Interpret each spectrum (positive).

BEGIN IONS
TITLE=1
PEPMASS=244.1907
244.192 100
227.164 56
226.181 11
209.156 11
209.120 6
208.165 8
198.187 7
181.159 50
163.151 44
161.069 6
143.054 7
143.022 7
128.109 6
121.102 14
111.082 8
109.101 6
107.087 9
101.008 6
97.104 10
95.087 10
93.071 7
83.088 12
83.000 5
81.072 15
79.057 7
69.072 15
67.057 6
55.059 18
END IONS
Ion formula C13H26NO3+; adduct and structure open. This scan alone may not settle the call. RT = 3.4 min

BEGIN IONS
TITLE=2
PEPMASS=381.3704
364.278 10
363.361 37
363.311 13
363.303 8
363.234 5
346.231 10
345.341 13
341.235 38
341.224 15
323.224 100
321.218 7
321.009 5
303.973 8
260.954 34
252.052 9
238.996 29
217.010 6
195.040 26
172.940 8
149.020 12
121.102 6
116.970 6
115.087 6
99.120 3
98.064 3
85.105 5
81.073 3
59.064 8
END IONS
Losses from the precursor: H2O to 363.361. Small ions: 121.102 C9H13+, 115.087 C5H11N2O+. RT = 3.4 min

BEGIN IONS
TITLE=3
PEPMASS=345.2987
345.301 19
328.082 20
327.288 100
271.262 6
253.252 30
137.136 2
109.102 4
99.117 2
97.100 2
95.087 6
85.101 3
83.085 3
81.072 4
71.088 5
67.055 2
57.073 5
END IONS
Ion formula probably C20H41O4+. This scan alone may not settle the call. RT = 3.4 min

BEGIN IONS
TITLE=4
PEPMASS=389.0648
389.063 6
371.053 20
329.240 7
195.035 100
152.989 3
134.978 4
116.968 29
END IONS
The ion at 195.035 would be the monomer if this is a proton-bound dimer. Tentative formulas, best first: C13H18N4O6PS+ 0.12. RT = 3.3 min

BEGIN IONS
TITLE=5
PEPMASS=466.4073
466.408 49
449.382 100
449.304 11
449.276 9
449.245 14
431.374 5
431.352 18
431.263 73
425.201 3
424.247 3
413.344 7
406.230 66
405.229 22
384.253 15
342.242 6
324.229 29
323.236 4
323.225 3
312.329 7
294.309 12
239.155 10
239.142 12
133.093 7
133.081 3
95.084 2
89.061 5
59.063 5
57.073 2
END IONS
Tentatively CCCCCCCCCCCCCCCOCCOCCOCCOCCOCCO or a related isomer (C25H52O6, [M+NH4]+). RT = 3.2 min

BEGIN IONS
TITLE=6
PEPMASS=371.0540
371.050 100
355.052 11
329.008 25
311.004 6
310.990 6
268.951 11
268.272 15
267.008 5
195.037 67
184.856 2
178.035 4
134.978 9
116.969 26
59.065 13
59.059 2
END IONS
Likely metal adduct ion. Estimated probability 0.78. RT = 3.3 min

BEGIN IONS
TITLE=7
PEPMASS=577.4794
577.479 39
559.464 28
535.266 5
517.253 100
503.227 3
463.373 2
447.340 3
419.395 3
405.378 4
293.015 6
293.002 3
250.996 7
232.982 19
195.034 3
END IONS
Ion formula probably C36H65O5+. This scan alone may not settle the call. Much of the strong signal is not assigned to this ion. RT = 3.3 min

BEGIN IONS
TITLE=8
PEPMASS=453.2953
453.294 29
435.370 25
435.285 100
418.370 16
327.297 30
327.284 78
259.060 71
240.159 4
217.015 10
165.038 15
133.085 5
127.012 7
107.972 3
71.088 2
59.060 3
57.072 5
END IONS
Ion formula probably C22H46O7P+. This scan alone may not settle the call. RT = 3.3 min

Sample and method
Organism: Homo sapiens
Study design: Plasma from patients with treatment-resistant depression undergoing electroconvulsive therapy was profiled by untargeted LC-MS. Samples were taken before the first ECT treatment and about 3 weeks later, before the tenth treatment, to look for biomarkers of treatment response.
Clinical group: treatment-resistant depression
Material: blood plasma
Method: QTOF positive mode
Treatment: electroconvulsive therapy
Time: baseline before first ECT
Title: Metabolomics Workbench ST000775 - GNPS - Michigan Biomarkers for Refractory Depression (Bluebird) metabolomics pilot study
